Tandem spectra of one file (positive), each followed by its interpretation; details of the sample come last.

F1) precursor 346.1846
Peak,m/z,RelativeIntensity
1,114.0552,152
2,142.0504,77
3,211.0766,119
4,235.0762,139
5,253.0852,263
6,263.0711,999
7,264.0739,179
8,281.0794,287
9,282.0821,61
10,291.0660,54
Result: Likely metal adduct ion. Estimated probability 0.53. RT = 3.0 min

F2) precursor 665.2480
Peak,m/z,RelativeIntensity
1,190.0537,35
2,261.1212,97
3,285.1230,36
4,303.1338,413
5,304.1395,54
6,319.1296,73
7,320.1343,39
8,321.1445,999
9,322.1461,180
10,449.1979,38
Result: Formula candidates: C36H38N2NaO9+, score 0.10. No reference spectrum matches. RT = 3.4 min

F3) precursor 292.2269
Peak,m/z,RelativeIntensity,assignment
1,105.0693,30,
2,120.0800,126,
3,147.1150,33,
4,163.1358,60,
5,190.1579,32,
6,246.2207,84,
7,247.2263,33,
8,274.2166,677,C18H28NO+
9,275.2212,96,
10,292.2273,999,C18H30NO2+ precursor
Result: C18H30NO2+; most likely C18H29NO2 as [M+H]+. No structure assigned. This scan alone may not settle the call. Estimated probability 0.76. RT = 4.3 min

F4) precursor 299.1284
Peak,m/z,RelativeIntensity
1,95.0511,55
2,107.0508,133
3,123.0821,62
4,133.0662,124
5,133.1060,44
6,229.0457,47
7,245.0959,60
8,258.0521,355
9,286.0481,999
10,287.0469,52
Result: The ion is C18H19O4+. This scan alone may not settle the call. Some main peaks are unassigned, so the spectrum may be mixed. RT = 4.5 min

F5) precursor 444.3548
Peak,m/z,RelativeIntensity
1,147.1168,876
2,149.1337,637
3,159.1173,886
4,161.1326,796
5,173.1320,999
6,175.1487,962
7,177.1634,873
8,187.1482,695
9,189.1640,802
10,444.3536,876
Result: Best ion formula, uncertain: C29H47O3+. The selected precursor is its M+1 isotope peak. Estimated probability 0.66. RT = 6.5 min

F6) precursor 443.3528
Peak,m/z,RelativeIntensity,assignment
1,119.0861,804,C9H11+
2,121.1022,693,C9H13+
3,133.1009,821,C10H13+
4,147.1171,867,C11H15+
5,149.1330,708,C11H17+
6,159.1173,941,C12H15+
7,161.1320,952,
8,175.1488,999,C13H19+
9,177.1650,809,C13H21+
10,425.3419,731,C29H45O2+
Result: C29H47O3+; most likely C29H46O3 as [M+H]+. No structure assigned. Estimated probability 0.80. RT = 6.5 min

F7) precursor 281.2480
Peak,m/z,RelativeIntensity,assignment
1,67.0546,278,C5H7+
2,71.0862,281,C5H11+
3,79.0558,431,
4,81.0706,999,C6H9+
5,95.0863,919,C7H11+
6,97.1013,277,C7H13+
7,107.0855,467,C8H11+
8,109.1018,376,C8H13+
9,133.1028,276,C10H13+
10,141.1275,348,C9H17O+
Result: A weak lead: FA 18:1;O, C18H34O3, [M+H-H2O]+. Estimated probability 0.57. RT = 7.2 min

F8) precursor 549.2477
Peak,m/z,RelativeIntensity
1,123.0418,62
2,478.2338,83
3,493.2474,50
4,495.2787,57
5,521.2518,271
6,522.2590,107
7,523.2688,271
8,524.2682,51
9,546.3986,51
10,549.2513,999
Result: Formula: undetermined. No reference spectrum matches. RT = 7.7 min

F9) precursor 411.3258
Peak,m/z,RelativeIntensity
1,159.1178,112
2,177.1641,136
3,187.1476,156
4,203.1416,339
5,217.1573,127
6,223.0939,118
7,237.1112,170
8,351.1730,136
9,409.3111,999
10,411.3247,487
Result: Best ion formula, uncertain: C28H43O2+. RT = 7.8 min

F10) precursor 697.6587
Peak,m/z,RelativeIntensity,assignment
1,181.0826,105,
2,197.0809,55,
3,209.0784,56,
4,237.1095,87,
5,255.1255,51,
6,293.1380,47,
7,295.1490,59,
8,309.1690,43,
9,360.3238,999,C22H43NNaO+
10,361.3278,257,
Result: Best ion formula, uncertain: C44H86N2NaO2+. This ion alone may not settle the call. Estimated probability 0.73. RT = 9.1 min

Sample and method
Organism: Rhinoceros unicornis
Mass spectrometer: maXis
Study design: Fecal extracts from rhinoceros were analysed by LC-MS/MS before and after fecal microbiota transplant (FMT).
Method: maXis C18 UHPLC positive
Extract: methanol
Material: feces
Data set: SD Zoo - Rhino FMT - Maxis
Keywords: Rhino, fecal
